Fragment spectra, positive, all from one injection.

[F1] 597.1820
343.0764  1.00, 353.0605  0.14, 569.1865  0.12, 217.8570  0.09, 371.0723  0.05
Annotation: Candidate ion formulas, none certain: C28H29N4O11+ (85% of fragment height). Precursor loses CO to 569.1865. It comes off at 2.6 min.

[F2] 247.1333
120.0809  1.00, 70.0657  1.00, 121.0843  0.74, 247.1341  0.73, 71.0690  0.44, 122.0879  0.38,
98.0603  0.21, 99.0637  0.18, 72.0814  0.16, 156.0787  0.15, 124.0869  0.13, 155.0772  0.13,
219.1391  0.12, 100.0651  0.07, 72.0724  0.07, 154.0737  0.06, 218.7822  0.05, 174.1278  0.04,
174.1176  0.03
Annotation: Precursor loses CO to 219.1391. Fragments with one fitting formula: 124.0869 C6H10N3+, 98.0603 C5H8NO+, 72.0814 C4H10N+. It comes off at 2.6 min.

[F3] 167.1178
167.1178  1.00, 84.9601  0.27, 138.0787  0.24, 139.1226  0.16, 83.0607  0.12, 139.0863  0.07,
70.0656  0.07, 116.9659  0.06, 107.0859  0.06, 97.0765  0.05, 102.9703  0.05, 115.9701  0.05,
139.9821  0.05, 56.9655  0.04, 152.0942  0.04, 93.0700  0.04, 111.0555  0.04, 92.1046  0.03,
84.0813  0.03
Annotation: C9H15N2O+; most likely C9H14N2O as [M+H]+. No structure assigned. Estimated probability 0.87. It comes off at 2.6 min.
Possible structures for C9H14N2O [M+H]+ (probability): 24% CCC(C)c1nccnc1OC; 3% CCC(C)c1cnc(C)c(O)n1 (in silico); 3% CCC(C)c1ncc(C)[nH]c1=O (in silico); 70% something else
Annotated peaks: 70.0656 C4H8N+; 83.0607 C4H7N2+; 84.0813 C5H10N+; 93.0700 C7H9+; 97.0765 C5H9N2+; 107.0859 C8H11+; 111.0555 C5H7N2O+; 138.0787 C7H10N2O+•; 139.0863 C7H11N2O+; 139.1226 C8H15N2+; 152.0942 C8H12N2O+•; 167.1178 C9H15N2O+ precursor

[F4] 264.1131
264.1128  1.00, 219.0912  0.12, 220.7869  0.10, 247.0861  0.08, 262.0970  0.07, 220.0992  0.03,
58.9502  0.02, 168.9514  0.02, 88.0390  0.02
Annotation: Best ion formula, uncertain: C16H14N3O+. Estimated probability 0.80. It comes off at 2.3 min.
Annotated peaks: 219.0912 C15H11N2+; 220.0992 C15H12N2+•; 247.0861 C16H11N2O+; 264.1128 C16H14N3O+ precursor

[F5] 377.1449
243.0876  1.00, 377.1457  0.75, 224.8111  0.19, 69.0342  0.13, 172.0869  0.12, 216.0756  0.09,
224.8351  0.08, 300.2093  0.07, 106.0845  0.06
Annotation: [M+H]+ of C17H20N4O6, probably Riboflavin, Cc1cc2nc3c(=O)[nH]c(=O)nc-3n(CC(O)C(O)C(O)CO)c2cc1C. Class: Pteridines and derivatives. Estimated probability 0.87. It comes off at 2.2 min.
Possible structures for C17H20N4O6 [M+H]+ (probability): 87% Riboflavin, Cc1cc2nc3c(=O)[nH]c(=O)nc-3n(CC(O)C(O)C(O)CO)c2cc1C; 13% something else
Annotated peaks: 69.0342 C4H5O+; 172.0869 C10H10N3+; 243.0876 C12H11N4O2+ from *n1c2nc(=O)[nH]c(=O)c-2nc2cc(C)c(C)cc21; 377.1457 C17H21N4O6+ precursor

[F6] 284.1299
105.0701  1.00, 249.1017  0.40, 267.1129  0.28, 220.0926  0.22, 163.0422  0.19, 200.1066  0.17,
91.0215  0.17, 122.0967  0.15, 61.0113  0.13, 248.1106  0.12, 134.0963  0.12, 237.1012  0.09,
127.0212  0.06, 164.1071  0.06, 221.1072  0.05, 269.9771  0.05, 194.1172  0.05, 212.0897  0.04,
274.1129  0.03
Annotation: C14H22NO3S+; most likely C14H21NO3S as [M+H]+. No structure assigned. Estimated probability 0.84. It comes off at 2.3 min.
Annotated peaks: 61.0113 C2H5S+; 91.0215 C3H7OS+; 105.0701 C8H9+; 122.0967 C8H12N+; 127.0212 C6H7OS+; 134.0963 C9H12N+; 163.0422 C6H11O3S+; 164.1071 C10H14NO+; 194.1172 C11H16NO2+; 200.1066 C13H14NO+; 220.0926 C13H16OS+•; 248.1106 C14H18NOS+

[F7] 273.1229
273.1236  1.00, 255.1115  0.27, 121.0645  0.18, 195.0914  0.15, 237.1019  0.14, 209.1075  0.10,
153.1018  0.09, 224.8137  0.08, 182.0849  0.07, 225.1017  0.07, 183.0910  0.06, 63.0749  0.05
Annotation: C15H17N2O3+; most likely C15H16N2O3 as [M+H]+. No structure assigned. Class: Harmala alkaloids. Estimated probability 0.95. It comes off at 2.1 min.
Possible structures for C15H16N2O3 [M+H]+ (probability): 37% 4-(9H-Pyrido[3,4-b]indol-1-yl)-1,2,4-butanetriol, OCC(O)CC(O)c1nccc2c1[nH]c1ccccc12; 63% something else
Annotated peaks: 121.0645 C8H9O+; 153.1018 C8H13N2O+; 183.0910 C12H11N2+; 195.0914 C13H11N2+; 209.1075 C14H13N2+; 225.1017 C14H13N2O+; 237.1019 C15H13N2O+; 273.1236 C15H17N2O3+ precursor

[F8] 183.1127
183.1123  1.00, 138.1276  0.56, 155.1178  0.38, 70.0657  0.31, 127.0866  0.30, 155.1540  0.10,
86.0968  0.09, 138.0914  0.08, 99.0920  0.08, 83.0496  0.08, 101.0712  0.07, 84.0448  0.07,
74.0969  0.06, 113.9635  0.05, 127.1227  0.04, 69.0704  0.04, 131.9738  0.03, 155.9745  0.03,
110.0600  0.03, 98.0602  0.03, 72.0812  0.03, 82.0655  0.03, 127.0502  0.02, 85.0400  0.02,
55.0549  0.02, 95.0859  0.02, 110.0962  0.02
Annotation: Best ion formula, uncertain: C9H15N2O2+. May be an in-source fragment. Estimated probability 0.59. It comes off at 2.3 min.
Annotated peaks: 55.0549 C4H7+; 69.0704 C5H9+; 70.0657 C4H8N+; 72.0812 C4H10N+; 74.0969 C4H12N+; 82.0655 C5H8N+; 83.0496 C5H7O+; 84.0448 C4H6NO+; 85.0400 C3H5N2O+; 86.0968 C5H12N+; 98.0602 C5H8NO+; 99.0920 C5H11N2+; 101.0712 C4H9N2O+; 110.0600 C6H8NO+; 127.0502 C5H7N2O2+; 127.0866 C6H11N2O+; 127.1227 C7H15N2+; 138.0914 C8H12NO+; 155.1178 C8H15N2O+; 183.1123 C9H15N2O2+ precursor

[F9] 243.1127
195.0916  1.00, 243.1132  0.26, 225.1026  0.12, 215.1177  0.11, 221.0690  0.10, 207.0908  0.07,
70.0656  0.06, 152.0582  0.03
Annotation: [M+H]+ of C14H14N2O2; best candidate, uncertain: Fusarindole C, OCCC(O)c1nccc2c1[nH]c1ccccc12. Estimated probability 0.67. It comes off at 2.3 min.
Possible structures for C14H14N2O2 [M+H]+ (probability): 67% Fusarindole C, OCCC(O)c1nccc2c1[nH]c1ccccc12; 33% something else
Annotated peaks: 70.0656 C4H8N+; 195.0916 C13H11N2+; 207.0908 C14H11N2+; 215.1177 C13H15N2O+; 225.1026 C14H13N2O+; 243.1132 C14H15N2O2+ precursor

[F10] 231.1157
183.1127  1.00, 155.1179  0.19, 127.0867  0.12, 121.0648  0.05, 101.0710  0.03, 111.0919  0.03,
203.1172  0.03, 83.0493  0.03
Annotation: [M+H]+ of C10H18N2O2S; probably 3-(2-methylsulfanylethyl)-6-propan-2-ylpiperazine-2,5-dione, CSCCC1NC(=O)C(C(C)C)NC1=O or a near isomer. Class: Carboximidic acids and derivatives. Estimated probability 0.73. It comes off at 2.3 min.
Possible structures for C10H18N2O2S [M+H]+ (probability): 73% 3-(2-methylsulfanylethyl)-6-propan-2-ylpiperazine-2,5-dione, CSCCC1NC(=O)C(C(C)C)NC1=O; 27% something else
Annotated peaks: 121.0648 C8H9O+; 127.0867 C6H11N2O+; 155.1179 C8H15N2O+; 183.1127 C9H15N2O2+

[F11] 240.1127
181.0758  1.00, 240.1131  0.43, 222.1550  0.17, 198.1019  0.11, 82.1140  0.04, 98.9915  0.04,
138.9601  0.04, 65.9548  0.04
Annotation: C14H14N3O+; most likely C14H13N3O as [M+H]+. No structure assigned. Estimated probability 0.78. It comes off at 2.2 min.
Annotated peaks: 181.0758 C12H9N2+; 198.1019 C12H12N3+; 240.1131 C14H14N3O+ precursor

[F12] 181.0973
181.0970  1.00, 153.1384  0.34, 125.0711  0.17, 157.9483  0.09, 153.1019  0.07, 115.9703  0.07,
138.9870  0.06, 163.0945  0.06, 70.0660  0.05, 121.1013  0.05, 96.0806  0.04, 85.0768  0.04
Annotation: Best ion formula, uncertain: C9H13N2O2+. A better scan would help confirm this. It comes off at 2.2 min.

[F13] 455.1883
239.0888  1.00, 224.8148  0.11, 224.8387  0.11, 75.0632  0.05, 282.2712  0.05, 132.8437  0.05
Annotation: Best ion formula, uncertain: C20H32NaO10+. Estimated probability 0.65. It comes off at 2.5 min.
Annotated peaks: 239.0888 C10H16NaO5+

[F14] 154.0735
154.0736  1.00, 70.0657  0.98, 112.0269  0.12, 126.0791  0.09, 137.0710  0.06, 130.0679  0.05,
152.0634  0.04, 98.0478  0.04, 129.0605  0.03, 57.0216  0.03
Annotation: Precursor loses C3H6 to 112.0269. Fragments with one fitting formula: 137.0710 C7H9N2O+. It comes off at 2.6 min.

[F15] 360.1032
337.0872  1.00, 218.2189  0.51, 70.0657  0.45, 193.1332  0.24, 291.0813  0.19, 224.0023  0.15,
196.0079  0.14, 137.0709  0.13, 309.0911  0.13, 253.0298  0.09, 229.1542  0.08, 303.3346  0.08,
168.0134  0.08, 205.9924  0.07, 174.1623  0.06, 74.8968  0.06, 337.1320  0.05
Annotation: Fragments with one fitting formula: 137.0709 C7H9N2O+, 70.0657 C4H8N+. It comes off at 2.2 min.

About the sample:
Organism: Escherichia coli
Instrument: Q Exactive HF
Preparation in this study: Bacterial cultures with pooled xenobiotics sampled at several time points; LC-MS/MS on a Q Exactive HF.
Study design: Bacillus subtilis and Escherichia coli cultures were exposed to a pool of four xenobiotics (sulfamethoxazole, sulfadimethoxine, cyproconazole, asulam) to look for biotransformation products. Samples were taken over a time course, with a control run at each time point.
Time: time point 3
Method: Q Exactive HF
Study: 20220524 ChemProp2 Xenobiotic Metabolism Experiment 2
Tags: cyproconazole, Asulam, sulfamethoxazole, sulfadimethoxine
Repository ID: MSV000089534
